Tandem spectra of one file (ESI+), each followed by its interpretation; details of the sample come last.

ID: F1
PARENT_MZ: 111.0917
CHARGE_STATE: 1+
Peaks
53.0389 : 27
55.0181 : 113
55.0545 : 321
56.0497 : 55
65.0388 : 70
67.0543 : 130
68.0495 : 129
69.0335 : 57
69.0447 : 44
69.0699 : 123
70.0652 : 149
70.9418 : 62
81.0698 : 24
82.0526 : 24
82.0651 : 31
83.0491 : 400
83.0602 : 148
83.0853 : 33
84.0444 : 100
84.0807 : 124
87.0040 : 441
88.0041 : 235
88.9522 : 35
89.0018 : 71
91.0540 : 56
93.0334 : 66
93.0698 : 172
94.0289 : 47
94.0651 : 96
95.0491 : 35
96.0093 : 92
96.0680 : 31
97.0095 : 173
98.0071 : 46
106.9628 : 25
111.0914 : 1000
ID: Ion formula probably C6H11N2+. The call may need more than this one scan. tR 13 s.

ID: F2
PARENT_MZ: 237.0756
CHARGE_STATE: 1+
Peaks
71.0491 : 44 C4H7O+
81.0699 : 42 C6H9+
83.0490 : 32
87.0441 : 63 C4H7O2+
88.0757 : 48
93.0697 : 42 C7H9+
95.0491 : 71 C6H7O+
97.0648 : 37
99.0441 : 93 C5H7O2+
105.0698 : 40 C8H9+
107.0854 : 43 C8H11+
109.0649 : 96 C7H9O+
111.0807 : 32
121.0646 : 41 C8H9O+
131.0856 : 42 C10H11+
133.1012 : 31
135.0442 : 31
135.0802 : 60 C9H11O+
139.0368 : 51
139.0758 : 35
145.1009 : 38
149.0232 : 461 C8H5O3+ (loss of C4H8O2)
149.0960 : 70 C10H13O+ (loss of C2O4)
159.0801 : 57 C11H11O+ (loss of CH2O4)
161.0957 : 32
172.9771 : 31
173.0963 : 56
177.0910 : 87
191.1066 : 94
193.0495 : 1000 C10H9O4+ (loss of C2H4O)
194.0532 : 59
195.1011 : 37
218.0815 : 54
219.1017 : 108
219.1365 : 62
237.0753 : 568 precursor
ID: C12H13O5+; most likely C12H12O5 as [M+H]+. No structure assigned. (p = 0.83). tR 154 s.

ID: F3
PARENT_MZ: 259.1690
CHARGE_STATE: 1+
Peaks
61.0399 : 69
69.0699 : 81 C5H9+
81.0699 : 94 C6H9+
93.0698 : 140 C7H9+
95.0855 : 129 C7H11+
99.0441 : 67 C5H7O2+
105.0698 : 77 C8H9+
107.0855 : 179 C8H11+
109.1011 : 73 C8H13+
117.0699 : 53 C9H9+
119.0854 : 111 C9H11+
129.0697 : 55 C10H9+
131.0855 : 100 C10H11+
133.1011 : 89 C10H13+
135.0804 : 61 C9H11O+
135.1167 : 55 C10H15+
143.0855 : 156 C11H11+
145.1010 : 152 C11H13+
152.1431 : 59
157.1011 : 326 C12H13+
159.1167 : 115 C12H15+
171.1166 : 185 C13H15+ (loss of C4H8O2)
181.1012 : 102 C14H13+ (loss of C3H10O2)
185.0962 : 80 C13H13O+ (loss of C4H10O)
185.1324 : 55 C14H17+ (loss of C3H6O2)
197.1324 : 81 C15H17+ (loss of C2H6O2)
198.1490 : 274
199.1118 : 342 C14H15O+ (loss of C3H8O)
199.1481 : 323 C15H19+ (loss of C2H4O2)
201.1642 : 53 C15H21+ (loss of C2H2O2)
212.2008 : 90
213.1632 : 70 C16H21+ (loss of CH2O2)
214.1805 : 81
223.1490 : 95
241.1572 : 255
259.1693 : 1000 precursor
ID: Ion formula probably C17H23O2+. (p = 0.80). tR 248 s.

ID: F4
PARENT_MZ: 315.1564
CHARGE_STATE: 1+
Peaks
55.0545 : 10
67.0544 : 11
69.0700 : 11
81.0699 : 30 C6H9+
85.0648 : 17 C5H9O+
93.0699 : 12
95.0491 : 10
95.0855 : 19 C7H11+
97.0649 : 10
97.1013 : 13
99.0439 : 13
100.0758 : 11
105.0334 : 60 C7H5O+
107.0855 : 14
109.0648 : 33 C7H9O+
109.1012 : 13
111.0438 : 12
111.0804 : 9
123.0804 : 13
125.0960 : 25 C8H13O+
127.0753 : 40 C7H11O2+
128.0706 : 31
137.0598 : 14
149.0596 : 424 C9H9O2+
150.0628 : 25
153.0907 : 9
161.0597 : 19 C10H9O2+
189.1121 : 33 C9H17O4+
212.2007 : 11
231.0990 : 12
255.1011 : 20
265.0854 : 10
283.0962 : 62
284.1015 : 13
298.2012 : 11
315.1560 : 1000 precursor
ID: Ion formula probably C17H24NaO4+. Another ion of the same compound would help confirm this. (p = 0.90). tR 277 s.

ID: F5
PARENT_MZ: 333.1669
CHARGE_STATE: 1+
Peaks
71.0491 : 17
81.0698 : 24
93.0698 : 22
95.0492 : 16
95.0855 : 33
99.0440 : 25
105.0700 : 18
107.0854 : 21
109.0648 : 20
121.0647 : 33
123.0804 : 19
125.0961 : 26
133.1012 : 25
135.0804 : 17
137.0596 : 184 C8H9O2+
149.0595 : 61 C9H9O2+
149.0960 : 18
151.1114 : 16
153.0546 : 17
167.0702 : 219 C9H11O3+
181.0857 : 33
193.0862 : 18
213.0918 : 16
217.0834 : 1000 C11H14NaO3+
218.0869 : 74
241.0862 : 16
251.1636 : 21
259.0938 : 113 C13H16NaO4+ (loss of C4H10O)
273.1114 : 27
274.1165 : 18
275.1252 : 214 C14H20NaO4+ (loss of C3H6O)
276.1290 : 18
288.0990 : 86
301.1069 : 45
303.1219 : 22
333.1669 : 406 precursor
ID: C17H26NaO5+; most likely C17H26O5 as [M+Na]+. No structure assigned. (p = 0.77). tR 282 s.

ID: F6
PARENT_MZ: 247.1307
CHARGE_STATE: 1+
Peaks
58.0654 : 52
59.0493 : 23 C3H7O+
81.0698 : 23 C6H9+
93.0698 : 24 C7H9+
95.0855 : 24 C7H11+
99.0440 : 20 C5H7O2+
105.0698 : 20 C8H9+
107.0492 : 33 C7H7O+
107.0856 : 22 C8H11+
109.0647 : 25 C7H9O+
113.0596 : 59 C6H9O2+
119.0854 : 26 C9H11+
121.0648 : 21 C8H9O+
124.0868 : 157
125.0967 : 23 C8H13O+
133.1010 : 21 C10H13+
135.0803 : 28 C9H11O+
145.1011 : 29 C11H13+
149.0957 : 24 C10H13O+ (loss of C3H7NaO2)
159.0802 : 21 C11H11O+ (loss of C2H9NaO2)
159.1167 : 26 C12H15+ (loss of CH5NaO3)
161.0961 : 42 C11H13O+ (loss of C2H7NaO2)
173.0958 : 23 C12H13O+ (loss of CH7NaO2)
173.1321 : 29 C13H17+ (loss of H3NaO3)
175.0750 : 20
176.0831 : 85
187.0751 : 21
187.1116 : 69 C13H15O+ (loss of H5NaO2)
189.0908 : 31
190.0621 : 40
200.1066 : 36
201.1270 : 51
205.1216 : 23 C13H17O2+ (loss of H3NaO)
229.1233 : 59
229.1429 : 22
247.1305 : 1000 precursor
ID: C13H20NaO3+; most likely C13H20O3 as [M+Na]+. No structure assigned. Another ion of the same compound would help confirm this. (p = 0.84). tR 235 s.

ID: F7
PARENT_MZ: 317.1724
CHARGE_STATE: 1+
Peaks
59.0494 : 20 C3H7O+
69.0699 : 21 C5H9+
71.0492 : 24 C4H7O+
81.0698 : 38 C6H9+
83.0490 : 24 C5H7O+
85.0647 : 23 C5H9O+
93.0698 : 39 C7H9+
95.0490 : 34 C6H7O+
95.0854 : 53 C7H11+
97.0647 : 22 C6H9O+
99.0441 : 44 C5H7O2+
105.0698 : 24 C8H9+
107.0855 : 32 C8H11+
109.0647 : 30 C7H9O+
109.1011 : 24 C8H13+
111.0442 : 23 C6H7O2+
111.0804 : 27 C7H11O+
119.0854 : 33 C9H11+
121.0645 : 22 C8H9O+
123.0804 : 20 C8H11O+
125.0958 : 30 C8H13O+
127.1117 : 28 C8H15O+
133.1009 : 24 C10H13+
137.0956 : 20 C9H13O+
143.0851 : 24 C11H11+
145.1011 : 21 C11H13+
149.0599 : 37 C9H9O2+
149.0962 : 27 C10H13O+
150.0629 : 27
155.1063 : 34 C9H15O2+
157.1012 : 34 C12H13+
177.0901 : 21 C11H13O2+
257.1528 : 22 C17H21O2+ (loss of H5NaO2)
263.1640 : 25 C16H23O3+ (loss of CH3NaO)
299.1623 : 30 C17H24NaO3+ (loss of H2O)
317.1716 : 1000 precursor
ID: Ion formula probably C17H26NaO4+. (p = 0.59). tR 257 s.

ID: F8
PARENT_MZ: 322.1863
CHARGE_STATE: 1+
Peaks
69.0335 : 425 C4H5O+
71.0492 : 534 C4H7O+
81.0699 : 554 C6H9+
83.0491 : 446 C5H7O+
85.0646 : 476 C5H9O+
93.0698 : 489 C7H9+
95.0490 : 719 C6H7O+
95.0854 : 715 C7H11+
97.0649 : 417 C6H9O+
99.0440 : 1000 C5H7O2+
105.0700 : 426 C8H9+
107.0856 : 704 C8H11+
109.0648 : 829 C7H9O+
109.1013 : 420 C8H13+
111.0805 : 416 C7H11O+
119.0854 : 448 C9H11+
121.0647 : 520 C8H9O+
121.1011 : 455 C9H13+
123.0804 : 709 C8H11O+
125.0596 : 423 C7H9O2+
125.0960 : 520 C8H13O+
127.1118 : 448 C8H15O+
133.1013 : 459 C10H13+
135.0804 : 989 C9H11O+
137.0958 : 402 C9H13O+
145.1011 : 555 C11H13+
149.0959 : 633 C10H13O+
151.0753 : 473 C9H11O2+
151.1116 : 397 C10H15O+
153.0909 : 603 C9H13O2+
157.0494 : 547 C7H9O4+
163.1116 : 387 C11H15O+
165.0908 : 450 C10H13O2+
175.1120 : 430 C12H15O+
287.1635 : 399
305.1740 : 512
ID: C14H28NO7+; most likely C14H24O7 as [M+NH4]+. No structure assigned. A better scan would help confirm this. (p = 0.75). tR 254 s.

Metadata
Source given for the study: built environment
Acquired on: Q Exactive
Surface location: Table
Setting: teaching building
Material: wood surface swab
Method: C18 positive ESI Q Exactive Plus
Extract: 50% ethanol
Study: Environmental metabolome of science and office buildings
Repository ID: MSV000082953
